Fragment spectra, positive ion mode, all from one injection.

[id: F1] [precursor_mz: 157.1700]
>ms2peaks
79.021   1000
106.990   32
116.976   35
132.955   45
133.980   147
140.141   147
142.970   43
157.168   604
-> Best ion formula, uncertain: C9H21N2+. Some main peaks are unassigned, so the spectrum may be mixed. tR 0.3 min.

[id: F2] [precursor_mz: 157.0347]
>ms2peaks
79.021   1000 <C2H7OS+>
79.951   32
80.023   47
106.996   34
132.962   31
-> The ion is C4H13O2S2+. This scan alone may not settle the call. (p = 0.92). tR 0.3 min.

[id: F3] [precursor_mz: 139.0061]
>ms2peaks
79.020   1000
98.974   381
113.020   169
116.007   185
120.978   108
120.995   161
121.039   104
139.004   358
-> Reads as inorganic or metal-containing ion. This scan alone may not settle the call. (p = 0.61). tR 0.3 min.

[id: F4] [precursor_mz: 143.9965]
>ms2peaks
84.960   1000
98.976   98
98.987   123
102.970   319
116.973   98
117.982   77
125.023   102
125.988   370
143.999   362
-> Reads as inorganic or metal-containing ion. (p = 0.80). tR 0.4 min.

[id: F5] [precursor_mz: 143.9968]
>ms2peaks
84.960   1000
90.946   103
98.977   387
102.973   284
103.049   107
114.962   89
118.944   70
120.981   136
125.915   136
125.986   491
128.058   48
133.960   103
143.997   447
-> Reads as inorganic or metal-containing ion. (p = 0.80). tR 0.9 min.

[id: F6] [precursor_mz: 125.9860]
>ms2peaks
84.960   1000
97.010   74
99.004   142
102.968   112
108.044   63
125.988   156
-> Reads as inorganic or metal-containing ion. (p = 0.80). tR 0.9 min.

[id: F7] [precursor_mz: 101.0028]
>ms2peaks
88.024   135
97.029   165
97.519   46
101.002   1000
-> Best ion formula, uncertain: C2H6NaOS+. Possibly formed in the source. tR 1.0 min.

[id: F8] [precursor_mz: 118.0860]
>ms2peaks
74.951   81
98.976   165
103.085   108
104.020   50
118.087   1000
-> The ion is C5H12NO2+. tR 1.1 min.

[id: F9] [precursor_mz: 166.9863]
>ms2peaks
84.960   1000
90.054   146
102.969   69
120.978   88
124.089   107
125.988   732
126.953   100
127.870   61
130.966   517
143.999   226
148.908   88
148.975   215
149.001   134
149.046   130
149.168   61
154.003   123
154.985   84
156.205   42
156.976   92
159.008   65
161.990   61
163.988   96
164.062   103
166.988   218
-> Reads as inorganic or metal-containing ion. (p = 0.80). tR 1.1 min.

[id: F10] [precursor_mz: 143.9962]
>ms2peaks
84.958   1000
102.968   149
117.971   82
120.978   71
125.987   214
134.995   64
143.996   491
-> Reads as inorganic or metal-containing ion. (p = 0.80). tR 1.5 min.

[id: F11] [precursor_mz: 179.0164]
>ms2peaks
101.003   1000 <C2H6NaOS+>
102.007   35
119.050   110
157.977   34
-> Best ion formula, uncertain: C4H12NaO2S2+. This scan alone may not settle the call. (p = 0.80). tR 1.5 min.

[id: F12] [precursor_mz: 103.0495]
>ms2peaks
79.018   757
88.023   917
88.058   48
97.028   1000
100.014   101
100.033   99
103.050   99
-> Best ion formula, uncertain: C3H7N2O2+. This scan alone may not settle the call. Some main peaks are unassigned, so the spectrum may be mixed. tR 1.9 min.

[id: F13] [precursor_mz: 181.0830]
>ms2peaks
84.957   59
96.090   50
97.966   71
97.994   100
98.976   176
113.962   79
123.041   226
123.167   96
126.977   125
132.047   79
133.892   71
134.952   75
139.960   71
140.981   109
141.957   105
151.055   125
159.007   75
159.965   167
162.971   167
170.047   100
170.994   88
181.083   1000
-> Best ion formula, uncertain: C8H14NaO3+. This spectrum alone may not be enough to confirm it. tR 2.0 min.

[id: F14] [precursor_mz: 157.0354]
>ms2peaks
79.021   1000 <C2H7OS+>
97.008   33
106.993   59
125.001   156
128.032   42
132.999   39
133.038   46
133.978   33
135.946   55
139.000   41
141.995   32
142.984   70
143.017   42
146.006   159
-> Best ion formula, uncertain: C4H13O2S2+. This scan alone may not settle the call. (p = 0.87). tR 2.0 min.

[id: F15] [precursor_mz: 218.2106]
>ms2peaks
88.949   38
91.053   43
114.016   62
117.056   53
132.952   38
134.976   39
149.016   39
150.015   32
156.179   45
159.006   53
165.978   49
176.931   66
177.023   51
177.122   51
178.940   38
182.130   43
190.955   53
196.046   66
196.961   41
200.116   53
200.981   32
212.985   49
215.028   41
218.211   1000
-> Best ion formula, uncertain: C12H28NO2+. This scan alone may not settle the call. tR 2.4 min.

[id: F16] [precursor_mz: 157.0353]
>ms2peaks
79.021   1000 <C2H7OS+>
114.974   59
116.983   49
117.028   97
119.016   97
126.959   84
137.965   72
139.076   87
146.004   146
150.970   31
-> Best ion formula, uncertain: C4H13O2S2+. This scan alone may not settle the call. (p = 0.85). tR 2.6 min.

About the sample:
Acquired on: maXis
Run type: blank
Data set: CalTech murine model autism study
MassIVE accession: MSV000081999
